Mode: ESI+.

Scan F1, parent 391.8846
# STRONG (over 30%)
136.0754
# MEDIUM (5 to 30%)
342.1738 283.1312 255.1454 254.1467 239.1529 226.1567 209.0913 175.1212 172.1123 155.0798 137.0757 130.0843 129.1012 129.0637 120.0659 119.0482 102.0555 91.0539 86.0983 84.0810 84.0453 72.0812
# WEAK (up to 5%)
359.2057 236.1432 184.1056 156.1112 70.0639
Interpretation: By mass alone: 172.1123 C12H14N+, 136.0754 C8H10NO+, 120.0659 C4H10NO3+, 102.0555 C4H8NO2+, 91.0539 C7H7+, 84.0810 C5H10N+, 72.0812 C4H10N+. Eluted at 2.5 min.

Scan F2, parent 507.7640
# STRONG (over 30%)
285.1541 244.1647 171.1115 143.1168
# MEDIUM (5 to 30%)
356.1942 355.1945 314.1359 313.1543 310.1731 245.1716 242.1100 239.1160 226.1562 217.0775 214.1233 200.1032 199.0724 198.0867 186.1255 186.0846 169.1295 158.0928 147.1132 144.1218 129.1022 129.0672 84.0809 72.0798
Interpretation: By mass alone: 129.1022 C6H13N2O+, 84.0809 C5H10N+, 72.0798 C4H10N+. Eluted at 2.4 min.

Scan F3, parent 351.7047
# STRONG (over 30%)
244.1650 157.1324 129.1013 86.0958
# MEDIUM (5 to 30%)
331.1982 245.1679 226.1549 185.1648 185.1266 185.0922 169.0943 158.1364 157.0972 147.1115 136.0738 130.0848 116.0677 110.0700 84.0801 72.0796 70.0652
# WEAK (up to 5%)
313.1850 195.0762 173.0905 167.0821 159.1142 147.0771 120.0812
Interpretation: By mass alone: 147.1115 C6H15N2O2+, 110.0700 C5H8N3+, 86.0958 C5H12N+, 84.0801 C5H10N+, 72.0796 C4H10N+, 70.0652 C4H8N+. Eluted at 2.6 min.

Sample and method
Organism: Acinonyx jubatus
Acquired on: maXis
Preparation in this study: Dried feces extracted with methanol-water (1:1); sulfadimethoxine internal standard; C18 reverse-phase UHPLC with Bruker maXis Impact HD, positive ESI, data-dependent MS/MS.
Time: Day 7
Material: feces
Method: C18 positive ESI maXis
Treatment: diet change to new meat diet
Health: healthy
Title: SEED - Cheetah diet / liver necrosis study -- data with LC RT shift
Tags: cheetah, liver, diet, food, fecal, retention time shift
